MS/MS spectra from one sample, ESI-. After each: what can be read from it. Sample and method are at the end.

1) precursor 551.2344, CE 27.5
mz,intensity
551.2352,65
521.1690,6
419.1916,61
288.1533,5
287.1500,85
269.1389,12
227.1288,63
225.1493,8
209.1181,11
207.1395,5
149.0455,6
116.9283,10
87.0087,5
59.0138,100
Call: Ion C24H39O14-, likely [M-H]- of C24H40O14; structure open. Confidence 0.90.
Annotated peaks: m/z 59.0138 C2H3O2-; m/z 87.0087 C3H3O3-; m/z 149.0455 C5H9O5-; m/z 207.1395 C13H19O2-; m/z 209.1181 C12H17O3-; m/z 227.1288 C12H19O4-; m/z 287.1500 C14H23O6-; m/z 551.2352 C24H39O14- (precursor)

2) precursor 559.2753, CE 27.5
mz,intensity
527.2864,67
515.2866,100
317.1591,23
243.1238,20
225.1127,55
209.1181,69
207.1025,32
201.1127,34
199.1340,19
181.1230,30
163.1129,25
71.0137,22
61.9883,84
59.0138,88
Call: Losses from the precursor: CO2 to 515.2866. Low-mass fragments fit 163.1129 C11H15O-, 71.0137 C3H3O2-, 59.0138 C2H3O2-. No formula scored well. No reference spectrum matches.

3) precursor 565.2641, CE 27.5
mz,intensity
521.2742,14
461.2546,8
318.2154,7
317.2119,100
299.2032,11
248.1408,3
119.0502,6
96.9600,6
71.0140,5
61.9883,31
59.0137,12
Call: Low-mass fragments fit 119.0502 C8H7O-, 59.0137 C2H3O2-. No formula scored well. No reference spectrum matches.

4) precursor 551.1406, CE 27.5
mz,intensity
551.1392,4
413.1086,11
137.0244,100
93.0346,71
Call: Ion formula probably C25H27O14-. Confidence 0.83.
Annotated peaks: m/z 93.0346 C6H5O-; m/z 137.0244 C7H5O3-; m/z 551.1392 C25H27O14- (precursor)

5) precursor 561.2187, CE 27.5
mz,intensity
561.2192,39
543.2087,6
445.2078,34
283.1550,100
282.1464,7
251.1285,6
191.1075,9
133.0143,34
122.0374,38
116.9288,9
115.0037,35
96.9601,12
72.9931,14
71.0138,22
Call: Low-mass fragments fit 115.0037 C4H3O4-, 72.9931 C2HO3-, 71.0138 C3H3O2-. Formula candidates: C30H33N4O5S- (score 0.08, explains 90%). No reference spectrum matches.

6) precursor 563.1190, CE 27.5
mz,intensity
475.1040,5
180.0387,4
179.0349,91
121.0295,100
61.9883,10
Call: Ion C29H23O12-, likely [M-H]- of C29H24O12; structure open. Confidence 0.76.
Annotated peaks: m/z 121.0295 C7H5O2-; m/z 179.0349 C9H7O4-; m/z 475.1040 C26H19O9- (C3H4O3 lost)

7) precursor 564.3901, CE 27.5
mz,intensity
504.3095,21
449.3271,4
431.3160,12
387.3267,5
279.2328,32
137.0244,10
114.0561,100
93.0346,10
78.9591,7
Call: Low-mass fragments fit 137.0244 C7H5O3-, 114.0561 C5H8NO2-, 93.0346 C6H5O-. No formula scored well. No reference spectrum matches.

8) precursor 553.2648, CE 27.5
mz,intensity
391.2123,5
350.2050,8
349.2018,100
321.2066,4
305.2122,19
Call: Ion C28H41O11-, likely [M-H]- of C28H42O11; structure open.

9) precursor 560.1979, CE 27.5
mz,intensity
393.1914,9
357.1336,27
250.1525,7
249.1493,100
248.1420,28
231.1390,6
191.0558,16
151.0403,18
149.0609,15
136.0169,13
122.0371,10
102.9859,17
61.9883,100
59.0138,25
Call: Low-mass fragments fit 59.0138 C2H3O2-. No formula scored well. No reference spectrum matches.

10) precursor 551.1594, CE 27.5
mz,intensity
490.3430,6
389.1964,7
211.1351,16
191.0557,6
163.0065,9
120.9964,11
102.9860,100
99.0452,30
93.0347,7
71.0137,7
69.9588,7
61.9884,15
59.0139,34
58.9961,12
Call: Low-mass fragments fit 99.0452 C5H7O2-, 93.0347 C6H5O-, 71.0137 C3H3O2-, 59.0139 C2H3O2-. No formula scored well. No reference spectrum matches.

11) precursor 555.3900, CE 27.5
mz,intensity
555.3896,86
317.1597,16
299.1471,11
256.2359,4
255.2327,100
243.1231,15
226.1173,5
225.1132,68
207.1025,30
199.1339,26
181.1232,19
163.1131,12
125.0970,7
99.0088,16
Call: Ion formula probably C31H55O8-.
Annotated peaks: m/z 99.0088 C4H3O3-; m/z 125.0970 C8H13O-; m/z 163.1131 C11H15O-; m/z 181.1232 C11H17O2-; m/z 199.1339 C11H19O3-; m/z 207.1025 C12H15O3-; m/z 225.1132 C12H17O4-; m/z 255.2327 C16H31O2-; m/z 555.3896 C31H55O8- (precursor)

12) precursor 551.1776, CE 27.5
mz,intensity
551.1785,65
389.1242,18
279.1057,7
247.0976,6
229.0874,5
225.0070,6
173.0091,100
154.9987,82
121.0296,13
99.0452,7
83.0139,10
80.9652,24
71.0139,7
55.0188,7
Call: Ion formula probably C26H31O13-. Confidence 0.89.
Annotated peaks: m/z 55.0188 C3H3O-; m/z 71.0139 C3H3O2-; m/z 83.0139 C4H3O2-; m/z 99.0452 C5H7O2-; m/z 121.0296 C7H5O2-; m/z 173.0091 C6H5O6-; m/z 229.0874 C14H13O3-; m/z 247.0976 C14H15O4-; m/z 389.1242 C20H21O8-; m/z 551.1785 C26H31O13- (precursor)

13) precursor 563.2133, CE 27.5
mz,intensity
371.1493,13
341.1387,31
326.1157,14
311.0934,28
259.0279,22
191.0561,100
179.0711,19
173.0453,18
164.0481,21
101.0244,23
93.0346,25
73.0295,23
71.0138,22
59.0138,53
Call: Ion C28H35O12-, likely [M-H]- of C28H36O12; structure open. Confidence 0.90.
Annotated peaks: m/z 59.0138 C2H3O2-; m/z 71.0138 C3H3O2-; m/z 73.0295 C3H5O2-; m/z 93.0346 C6H5O-; m/z 101.0244 C4H5O3-; m/z 164.0481 C9H8O3-•; m/z 173.0453 C7H9O5-; m/z 179.0711 C10H11O3-; m/z 191.0561 C7H11O6-; m/z 311.0934 C18H15O5-

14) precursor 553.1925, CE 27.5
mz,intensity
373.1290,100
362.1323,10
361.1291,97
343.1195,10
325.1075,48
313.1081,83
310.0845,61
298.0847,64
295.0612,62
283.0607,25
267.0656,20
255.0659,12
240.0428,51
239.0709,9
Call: Ion C26H33O13-, likely [M-H]- of C26H34O13; structure open.

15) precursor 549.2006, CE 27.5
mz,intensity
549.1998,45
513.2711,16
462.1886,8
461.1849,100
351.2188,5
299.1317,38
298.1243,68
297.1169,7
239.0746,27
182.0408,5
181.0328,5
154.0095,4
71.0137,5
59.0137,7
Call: Low-mass fragments fit 71.0137 C3H3O2-, 59.0137 C2H3O2-. No formula scored well. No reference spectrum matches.

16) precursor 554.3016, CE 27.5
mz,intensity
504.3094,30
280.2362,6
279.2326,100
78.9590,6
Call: Ion formula probably C26H50ClNO7P-.

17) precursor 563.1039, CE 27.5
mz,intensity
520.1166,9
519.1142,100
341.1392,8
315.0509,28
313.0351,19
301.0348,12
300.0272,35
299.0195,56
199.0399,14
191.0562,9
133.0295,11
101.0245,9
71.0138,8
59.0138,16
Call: Composition C25H23O15-; not identified further.

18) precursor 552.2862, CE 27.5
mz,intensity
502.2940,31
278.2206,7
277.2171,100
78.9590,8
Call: Ion formula probably C26H48ClNO7P-.

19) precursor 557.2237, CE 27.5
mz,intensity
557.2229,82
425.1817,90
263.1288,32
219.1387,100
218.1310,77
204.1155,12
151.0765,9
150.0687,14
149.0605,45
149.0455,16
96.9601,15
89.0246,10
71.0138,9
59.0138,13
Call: Ion formula probably C26H37O13-. Confidence 0.83.
Annotated peaks: m/z 59.0138 C2H3O2-; m/z 71.0138 C3H3O2-; m/z 89.0246 C3H5O3-; m/z 149.0455 C5H9O5-; m/z 149.0605 C9H9O2-; m/z 150.0687 C9H10O2-•; m/z 151.0765 C9H11O2-; m/z 204.1155 C13H16O2-•; m/z 218.1310 C14H18O2-•; m/z 219.1387 C14H19O2-; m/z 263.1288 C15H19O4-; m/z 425.1817 C21H29O9-; m/z 557.2229 C26H37O13- (precursor)

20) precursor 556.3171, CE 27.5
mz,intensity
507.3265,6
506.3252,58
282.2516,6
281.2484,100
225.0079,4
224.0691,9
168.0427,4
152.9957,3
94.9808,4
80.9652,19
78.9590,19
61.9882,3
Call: Composition C26H52ClNO7P-; not identified further.

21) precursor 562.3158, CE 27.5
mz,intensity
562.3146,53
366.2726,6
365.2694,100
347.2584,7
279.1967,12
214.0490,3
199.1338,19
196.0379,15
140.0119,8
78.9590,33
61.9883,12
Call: Composition C27H49NO9P-; not identified further.

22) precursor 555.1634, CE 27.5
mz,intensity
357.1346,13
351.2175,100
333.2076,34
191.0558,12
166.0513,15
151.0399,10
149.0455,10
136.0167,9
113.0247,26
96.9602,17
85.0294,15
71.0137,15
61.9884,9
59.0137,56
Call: Low-mass fragments fit 113.0247 C5H5O3-, 85.0294 C4H5O2-, 71.0137 C3H3O2-, 59.0137 C2H3O2-. Possible markers: 113.0247 (hexuronic acid or hexose fragment). No formula scored well. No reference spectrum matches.

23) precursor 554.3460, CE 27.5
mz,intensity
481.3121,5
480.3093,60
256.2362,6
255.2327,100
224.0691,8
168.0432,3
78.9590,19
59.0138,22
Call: Composition C26H53NO9P-; not identified further.

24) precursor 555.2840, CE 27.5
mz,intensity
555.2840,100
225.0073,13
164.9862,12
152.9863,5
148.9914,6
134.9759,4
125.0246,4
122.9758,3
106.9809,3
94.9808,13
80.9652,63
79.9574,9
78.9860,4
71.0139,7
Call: A weak lead: SQMG 16:0, C25H48O11S, [M-H]-. Confidence 0.62.
Annotated peaks: m/z 71.0139 C3H3O2-; m/z 78.9860 CH3O2S-; m/z 80.9652 HO3S-; m/z 94.9808 CH3O3S-; m/z 106.9809 C2H3O3S-; m/z 122.9758 C2H3O4S-; m/z 125.0246 C6H5O3-; m/z 134.9759 C3H3O4S-; m/z 148.9914 C4H5O4S-; m/z 152.9863 C3H5O5S-; m/z 164.9862 C4H5O5S-; m/z 225.0073 C6H9O7S-; m/z 555.2840 C25H47O11S- (precursor)

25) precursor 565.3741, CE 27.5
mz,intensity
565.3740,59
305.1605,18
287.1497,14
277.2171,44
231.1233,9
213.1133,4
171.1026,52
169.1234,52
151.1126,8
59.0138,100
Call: Ion formula probably C32H53O8-. Confidence 0.61.
Annotated peaks: m/z 59.0138 C2H3O2-; m/z 151.1126 C10H15O-; m/z 169.1234 C10H17O2-; m/z 171.1026 C9H15O3-; m/z 565.3740 C32H53O8- (precursor)

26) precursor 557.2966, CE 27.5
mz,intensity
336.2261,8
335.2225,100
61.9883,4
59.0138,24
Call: Ion C28H45O11-, likely [M+CH3COO]- of C26H42O9; structure open.

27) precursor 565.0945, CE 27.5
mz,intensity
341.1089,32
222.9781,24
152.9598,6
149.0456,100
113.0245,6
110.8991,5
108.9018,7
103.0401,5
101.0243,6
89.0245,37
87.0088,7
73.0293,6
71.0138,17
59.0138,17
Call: Low-mass fragments fit 113.0245 C5H5O3-, 103.0401 C4H7O3-, 101.0243 C4H5O3-, 89.0245 C3H5O3-, 87.0088 C3H3O3-, 73.0293 C3H5O2-, 71.0138 C3H3O2-, 59.0138 C2H3O2-. Possible markers: 89.0245 (lactate). Formula candidates: C14H31O19P2- (score 0.46, explains 87%). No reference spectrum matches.

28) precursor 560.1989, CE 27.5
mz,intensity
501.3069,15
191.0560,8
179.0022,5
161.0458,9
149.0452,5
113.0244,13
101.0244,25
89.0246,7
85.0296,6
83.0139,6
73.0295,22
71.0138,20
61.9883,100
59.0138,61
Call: Low-mass fragments fit 161.0458 C6H9O5-, 113.0244 C5H5O3-, 101.0244 C4H5O3-, 89.0246 C3H5O3-, 85.0296 C4H5O2-, 83.0139 C4H3O2-, 73.0295 C3H5O2-, 71.0138 C3H3O2-, 59.0138 C2H3O2-. No formula scored well. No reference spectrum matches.

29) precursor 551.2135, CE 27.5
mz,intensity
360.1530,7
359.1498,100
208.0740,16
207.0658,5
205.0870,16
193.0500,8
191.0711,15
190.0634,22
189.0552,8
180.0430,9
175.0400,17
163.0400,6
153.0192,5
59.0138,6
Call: Composition C27H35O12-; not identified further.

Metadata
Species named by the depositors: Helianthus annuus
Instrument: Q Exactive
Data set: Reference metabolome of Helianthus annuus, several tissues, redundant spectra removed
